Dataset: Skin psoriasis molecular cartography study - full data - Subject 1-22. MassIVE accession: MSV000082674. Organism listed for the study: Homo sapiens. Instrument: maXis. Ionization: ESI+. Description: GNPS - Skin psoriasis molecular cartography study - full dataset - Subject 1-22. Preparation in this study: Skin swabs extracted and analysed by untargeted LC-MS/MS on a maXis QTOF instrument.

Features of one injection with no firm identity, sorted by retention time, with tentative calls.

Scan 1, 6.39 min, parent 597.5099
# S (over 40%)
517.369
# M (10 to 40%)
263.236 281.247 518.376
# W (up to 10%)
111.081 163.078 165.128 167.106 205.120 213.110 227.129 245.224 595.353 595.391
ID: Tentative composition C36H69O6+. This scan alone may not settle the call. Some main peaks are unassigned, so the spectrum may be mixed.

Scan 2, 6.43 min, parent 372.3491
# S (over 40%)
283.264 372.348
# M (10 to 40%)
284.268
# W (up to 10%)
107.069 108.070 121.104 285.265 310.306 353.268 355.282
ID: Tentatively 2-hexadecanoyloxyethyl-(2-hydroxyethyl)-dimethylazanium, CCCCCCCCCCCCCCCC(=O)OCC[N+](C)(C)CCO or a related isomer (C22H46NO3, [M]+). Class: Organonitrogen compounds. Estimated probability 0.63.
Structure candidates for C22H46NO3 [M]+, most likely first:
2-hexadecanoyloxyethyl-(2-hydroxyethyl)-dimethylazanium, CCCCCCCCCCCCCCCC(=O)OCC[N+](C)(C)CCO 0.63
none of these 0.37
Peak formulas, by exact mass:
283.264 C18H35O2+ loss of C4H11NO
372.348 C22H46NO3+ precursor

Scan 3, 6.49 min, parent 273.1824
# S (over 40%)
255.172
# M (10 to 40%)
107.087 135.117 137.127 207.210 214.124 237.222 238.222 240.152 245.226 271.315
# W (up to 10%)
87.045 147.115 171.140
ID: Mass differences fit H2O to 255.172. Small ions: 135.117 C10H15+, 107.087 C8H11+, 87.045 C4H7O2+.

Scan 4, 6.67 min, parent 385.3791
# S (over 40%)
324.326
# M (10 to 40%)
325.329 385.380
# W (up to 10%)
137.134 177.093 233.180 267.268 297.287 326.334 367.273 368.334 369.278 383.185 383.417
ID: Tentative composition C23H49N2O2+. This scan alone may not settle the call. Estimated probability 0.71.
Structure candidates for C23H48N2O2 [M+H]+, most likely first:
N,N-dimethyl-3-(octadecanoylamino)propan-1-amine oxide, CCCCCCCCCCCCCCCCCC(=O)NCCC[N+](C)(C)[O-] 0.31
none of these 0.69
Peak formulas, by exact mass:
324.326 C21H42NO+ loss of C2H7NO
385.380 C23H49N2O2+ precursor

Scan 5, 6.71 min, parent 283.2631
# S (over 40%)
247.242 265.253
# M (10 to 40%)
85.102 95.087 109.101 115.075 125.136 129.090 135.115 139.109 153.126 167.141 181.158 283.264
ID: Likely formula C18H34O2 ([M+H]+, ion C18H35O2+).

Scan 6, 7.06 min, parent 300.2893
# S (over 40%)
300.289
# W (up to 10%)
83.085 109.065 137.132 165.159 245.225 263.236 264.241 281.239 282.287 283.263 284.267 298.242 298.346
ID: Ion formula C18H38NO2+; adduct and structure open.

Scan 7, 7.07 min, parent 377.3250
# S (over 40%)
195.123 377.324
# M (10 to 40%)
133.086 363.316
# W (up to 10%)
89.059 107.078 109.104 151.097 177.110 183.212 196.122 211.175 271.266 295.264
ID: Tentatively 2-[2-[2-(2-tridecoxyethoxy)ethoxy]ethoxy]ethanol, CCCCCCCCCCCCCOCCOCCOCCOCCO or a related isomer (C21H44O5, [M+H]+). Estimated probability 0.51.
Structure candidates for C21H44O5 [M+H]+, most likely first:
2-[2-[2-(2-tridecoxyethoxy)ethoxy]ethoxy]ethanol, CCCCCCCCCCCCCOCCOCCOCCOCCO 0.51
none of these 0.49
Peak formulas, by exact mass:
183.212 C13H27+
195.123 C8H19O5+
295.264 C19H35O2+ loss of C2H10O3
377.324 C21H45O5+ precursor

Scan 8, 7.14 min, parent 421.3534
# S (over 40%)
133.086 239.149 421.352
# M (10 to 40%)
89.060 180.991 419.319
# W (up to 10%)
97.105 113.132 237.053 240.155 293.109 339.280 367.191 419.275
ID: Tentative composition C23H49O6+. Estimated probability 0.58.
Structure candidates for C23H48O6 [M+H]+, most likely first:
2-[2-[2-[2-(2-tridecoxyethoxy)ethoxy]ethoxy]ethoxy]ethanol, CCCCCCCCCCCCCOCCOCCOCCOCCOCCO 0.14
CCCCCCCOCCOCCOCCOCCOCCOCCCCCC 0.03
CCCCCCCCOCCOCCOCCOCCOCCOCCCCC 0.03
none of these 0.80
Peak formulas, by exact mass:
113.132 C8H17+
239.149 C10H23O6+
421.352 C23H49O6+ precursor

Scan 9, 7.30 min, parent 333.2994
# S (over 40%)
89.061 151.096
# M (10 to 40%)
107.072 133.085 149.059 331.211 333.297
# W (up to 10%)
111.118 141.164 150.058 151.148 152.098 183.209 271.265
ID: Tentatively 2-[2-(2-tridecoxyethoxy)ethoxy]ethanol, CCCCCCCCCCCCCOCCOCCOCCO or a related isomer (C19H40O4, [M+H]+). Estimated probability 0.51.
Structure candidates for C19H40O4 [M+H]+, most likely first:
2-[2-(2-tridecoxyethoxy)ethoxy]ethanol, CCCCCCCCCCCCCOCCOCCOCCO 0.41
none of these 0.59
Peak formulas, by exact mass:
151.096 C6H15O4+
183.209 C13H27+
271.265 C17H35O2+ loss of C2H6O2
333.297 C19H41O4+ precursor

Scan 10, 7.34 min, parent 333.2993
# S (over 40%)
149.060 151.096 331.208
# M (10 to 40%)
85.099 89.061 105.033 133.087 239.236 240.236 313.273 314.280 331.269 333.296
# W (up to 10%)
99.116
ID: Tentative composition C19H41O4+. This scan alone may not settle the call.

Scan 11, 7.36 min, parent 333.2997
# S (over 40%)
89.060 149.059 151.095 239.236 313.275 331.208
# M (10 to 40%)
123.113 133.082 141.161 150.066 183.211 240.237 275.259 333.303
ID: Tentative composition C19H41O4+.

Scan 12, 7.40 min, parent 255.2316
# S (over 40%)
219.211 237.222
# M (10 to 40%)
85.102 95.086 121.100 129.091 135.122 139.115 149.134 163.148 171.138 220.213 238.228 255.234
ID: Ion formula C16H31O2+; adduct and structure open.

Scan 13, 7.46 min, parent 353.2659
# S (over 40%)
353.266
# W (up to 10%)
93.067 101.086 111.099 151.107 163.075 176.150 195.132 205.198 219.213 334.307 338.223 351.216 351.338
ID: Ion formula C19H38NaO4+; adduct and structure open. Another ion of the same compound would help confirm this.

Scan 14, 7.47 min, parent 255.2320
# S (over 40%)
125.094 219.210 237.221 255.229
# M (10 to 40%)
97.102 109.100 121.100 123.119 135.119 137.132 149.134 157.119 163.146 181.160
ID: Mass differences fit H2O to 237.221, 2 H2O to 219.210. Small ions: 137.132 C10H17+, 97.102 C7H13+.

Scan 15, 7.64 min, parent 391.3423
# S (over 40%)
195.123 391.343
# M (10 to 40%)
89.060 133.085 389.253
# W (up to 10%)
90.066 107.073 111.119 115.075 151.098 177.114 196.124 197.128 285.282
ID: Likely formula C22H46O5 ([M+H]+, ion C22H47O5+). This scan alone may not settle the call. Estimated probability 0.78.
Structure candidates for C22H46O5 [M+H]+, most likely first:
2-[2-[2-(2-tetradecoxyethoxy)ethoxy]ethoxy]ethanol, CCCCCCCCCCCCCCOCCOCCOCCOCCO 0.23
2-[2-[2-(2-tetradecan-6-yloxyethoxy)ethoxy]ethoxy]ethanol, CCCCCCCCC(CCCCC)OCCOCCOCCOCCO 0.07
2-[2-[2-(2-tetradecan-7-yloxyethoxy)ethoxy]ethoxy]ethanol, CCCCCCCC(CCCCCC)OCCOCCOCCOCCO 0.05
1-[2-[2-[2-(2-hexoxyethoxy)ethoxy]ethoxy]ethoxy]octane, CCCCCCCCOCCOCCOCCOCCOCCCCCC 0.04
1-[2-[2-[2-(2-heptoxyethoxy)ethoxy]ethoxy]ethoxy]heptane, CCCCCCCOCCOCCOCCOCCOCCCCCCC 0.03
none of these 0.58
Peak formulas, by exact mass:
195.123 C8H19O5+
391.343 C22H47O5+ precursor

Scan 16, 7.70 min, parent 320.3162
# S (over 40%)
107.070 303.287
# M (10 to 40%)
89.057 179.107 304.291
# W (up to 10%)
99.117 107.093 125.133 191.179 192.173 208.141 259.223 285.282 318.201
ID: Tentatively 2-(2-tetradecoxyethoxy)ethanol, CCCCCCCCCCCCCCOCCOCCO or a related isomer (C18H38O3, [M+NH4]+). This scan alone may not settle the call. Estimated probability 0.56.
Structure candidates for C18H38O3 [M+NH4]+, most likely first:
2-(2-tetradecoxyethoxy)ethanol, CCCCCCCCCCCCCCOCCOCCO 0.56
none of these 0.44
Peak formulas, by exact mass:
99.117 C7H15+
107.070 C4H11O3+
125.133 C9H17+
303.287 C18H39O3+ loss of NH3

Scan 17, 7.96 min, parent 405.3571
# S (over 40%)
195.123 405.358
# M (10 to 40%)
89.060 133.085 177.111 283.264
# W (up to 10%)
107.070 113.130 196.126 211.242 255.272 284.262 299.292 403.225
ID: Likely formula C23H48O5 ([M+H]+, ion C23H49O5+). This scan alone may not settle the call. Estimated probability 0.78.
Structure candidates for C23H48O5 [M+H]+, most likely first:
2-[2-[2-(2-pentadecoxyethoxy)ethoxy]ethoxy]ethanol, CCCCCCCCCCCCCCCOCCOCCOCCOCCO 0.27
1-[2-[2-[2-(2-heptoxyethoxy)ethoxy]ethoxy]ethoxy]octane, CCCCCCCCOCCOCCOCCOCCOCCCCCCC 0.05
1-[2-[2-[2-(2-pentoxyethoxy)ethoxy]ethoxy]ethoxy]decane, CCCCCCCCCCOCCOCCOCCOCCOCCCCC 0.05
2-[2-[2-(4-tridecoxybutoxy)ethoxy]ethoxy]ethanol, CCCCCCCCCCCCCOCCCCOCCOCCOCCO 0.04
2-[2-[2-(2-pentadecan-8-yloxyethoxy)ethoxy]ethoxy]ethanol, CCCCCCCC(CCCCCCC)OCCOCCOCCOCCO 0.03
none of these 0.56
Peak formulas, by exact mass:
107.070 C4H11O3+
195.123 C8H19O5+
211.242 C15H31+
299.292 C19H39O2+
405.358 C23H49O5+ precursor

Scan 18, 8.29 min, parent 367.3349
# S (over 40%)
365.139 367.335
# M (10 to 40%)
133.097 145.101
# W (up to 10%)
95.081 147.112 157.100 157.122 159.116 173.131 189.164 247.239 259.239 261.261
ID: Tentative composition C27H43+.

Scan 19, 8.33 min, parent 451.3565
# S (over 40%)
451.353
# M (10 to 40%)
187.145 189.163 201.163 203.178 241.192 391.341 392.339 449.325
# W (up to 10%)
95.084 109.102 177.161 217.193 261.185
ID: Ion formula C31H47O2+; adduct and structure open. This scan alone may not settle the call.

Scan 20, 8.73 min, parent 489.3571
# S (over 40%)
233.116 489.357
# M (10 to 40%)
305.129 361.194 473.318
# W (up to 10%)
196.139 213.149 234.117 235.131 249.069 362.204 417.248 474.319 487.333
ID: Tentative composition C30H49O5+. This scan alone may not settle the call.
